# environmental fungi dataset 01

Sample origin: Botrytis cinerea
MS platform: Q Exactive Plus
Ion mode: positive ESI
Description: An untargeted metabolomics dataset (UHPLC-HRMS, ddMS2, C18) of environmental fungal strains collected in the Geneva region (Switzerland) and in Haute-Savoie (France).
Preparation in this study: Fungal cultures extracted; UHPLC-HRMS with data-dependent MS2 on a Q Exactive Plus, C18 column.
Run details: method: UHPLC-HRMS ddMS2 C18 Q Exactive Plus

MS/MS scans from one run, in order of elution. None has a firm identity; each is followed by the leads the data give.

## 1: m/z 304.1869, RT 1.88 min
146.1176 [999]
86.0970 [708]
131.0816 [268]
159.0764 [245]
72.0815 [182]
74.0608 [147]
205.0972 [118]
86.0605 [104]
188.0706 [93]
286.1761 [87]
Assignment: By mass alone: 159.0764 C6H11N2O3+, 146.1176 C7H16NO2+, 131.0816 C5H11N2O2+, 86.0970 C5H12N+, 86.0605 C4H8NO+.

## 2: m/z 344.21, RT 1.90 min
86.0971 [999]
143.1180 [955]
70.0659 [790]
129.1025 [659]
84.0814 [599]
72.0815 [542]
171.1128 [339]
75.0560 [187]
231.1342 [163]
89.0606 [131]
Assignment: By mass alone: 171.1128 C8H15N2O2+, 143.1180 C7H15N2O+, 129.1025 C6H13N2O+, 86.0971 C5H12N+, 84.0814 C5H10N+.

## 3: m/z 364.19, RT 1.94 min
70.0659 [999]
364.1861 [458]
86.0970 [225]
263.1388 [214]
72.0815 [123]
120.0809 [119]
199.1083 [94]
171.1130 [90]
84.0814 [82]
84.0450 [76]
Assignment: By mass alone: 171.1130 C8H15N2O2+, 120.0809 C8H10N+, 86.0970 C5H12N+, 84.0814 C5H10N+, 84.0450 C4H6NO+.

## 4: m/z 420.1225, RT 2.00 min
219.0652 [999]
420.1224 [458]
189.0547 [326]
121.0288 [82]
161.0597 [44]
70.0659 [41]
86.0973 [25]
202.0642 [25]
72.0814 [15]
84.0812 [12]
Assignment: Unassigned.

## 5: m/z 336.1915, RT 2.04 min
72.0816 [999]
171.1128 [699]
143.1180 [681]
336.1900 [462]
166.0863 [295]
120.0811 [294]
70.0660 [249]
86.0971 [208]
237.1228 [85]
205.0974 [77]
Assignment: By mass alone: 171.1128 C8H15N2O2+, 143.1180 C7H15N2O+, 120.0811 C8H10N+, 86.0971 C5H12N+.

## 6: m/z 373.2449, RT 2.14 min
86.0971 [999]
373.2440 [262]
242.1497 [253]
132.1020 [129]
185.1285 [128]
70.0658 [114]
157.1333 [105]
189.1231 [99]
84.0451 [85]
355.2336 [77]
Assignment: By mass alone: 132.1020 C6H14NO2+, 86.0971 C5H12N+.

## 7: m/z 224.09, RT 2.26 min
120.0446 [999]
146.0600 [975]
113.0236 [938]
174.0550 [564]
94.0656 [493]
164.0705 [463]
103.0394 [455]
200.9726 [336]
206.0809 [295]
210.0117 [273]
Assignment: By mass alone: 146.0600 C9H8NO+, 113.0236 C5H5O3+, 103.0394 C4H7O3+, 94.0656 C6H8N+.

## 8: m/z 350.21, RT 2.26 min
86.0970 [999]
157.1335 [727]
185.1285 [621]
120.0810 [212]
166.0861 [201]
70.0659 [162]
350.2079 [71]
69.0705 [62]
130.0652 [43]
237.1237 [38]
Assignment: By mass alone: 157.1335 C8H17N2O+, 120.0810 C8H10N+, 86.0970 C5H12N+, 69.0705 C5H9+.

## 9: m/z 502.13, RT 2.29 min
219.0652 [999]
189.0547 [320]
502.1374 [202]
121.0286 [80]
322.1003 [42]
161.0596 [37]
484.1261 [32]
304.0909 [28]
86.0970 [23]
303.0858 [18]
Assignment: Unassigned.

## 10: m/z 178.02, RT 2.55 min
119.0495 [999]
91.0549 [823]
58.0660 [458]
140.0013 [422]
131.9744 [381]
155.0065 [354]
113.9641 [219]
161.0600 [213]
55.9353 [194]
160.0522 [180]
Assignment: No annotation.

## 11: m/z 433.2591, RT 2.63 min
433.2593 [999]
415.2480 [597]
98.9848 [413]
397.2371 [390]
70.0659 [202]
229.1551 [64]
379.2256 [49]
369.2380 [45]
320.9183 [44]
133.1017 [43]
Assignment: By mass alone: 133.1017 C10H13+.

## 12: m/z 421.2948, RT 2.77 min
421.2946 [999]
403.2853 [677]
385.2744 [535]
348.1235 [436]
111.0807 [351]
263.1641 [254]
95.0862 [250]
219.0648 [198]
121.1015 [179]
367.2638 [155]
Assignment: By mass alone: 121.1015 C9H13+, 111.0807 C7H11O+, 95.0862 C7H11+.

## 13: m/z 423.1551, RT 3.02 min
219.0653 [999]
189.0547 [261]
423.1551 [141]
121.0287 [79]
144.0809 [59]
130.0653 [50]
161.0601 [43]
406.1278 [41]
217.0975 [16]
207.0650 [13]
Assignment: By mass alone: 144.0809 C10H10N+, 130.0653 C9H8N+.

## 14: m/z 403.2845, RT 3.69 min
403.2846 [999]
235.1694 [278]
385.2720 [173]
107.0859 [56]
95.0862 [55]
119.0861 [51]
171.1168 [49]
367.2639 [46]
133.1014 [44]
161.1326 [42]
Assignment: By mass alone: 171.1168 C13H15+, 161.1326 C12H17+, 133.1014 C10H13+, 119.0861 C9H11+, 107.0859 C8H11+, 95.0862 C7H11+.

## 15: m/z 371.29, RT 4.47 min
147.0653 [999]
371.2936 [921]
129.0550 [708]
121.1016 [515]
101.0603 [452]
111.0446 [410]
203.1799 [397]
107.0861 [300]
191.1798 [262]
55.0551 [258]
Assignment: By mass alone: 147.0653 C6H11O4+, 129.0550 C6H9O3+, 121.1016 C9H13+, 111.0446 C6H7O2+, 107.0861 C8H11+, 101.0603 C5H9O2+.
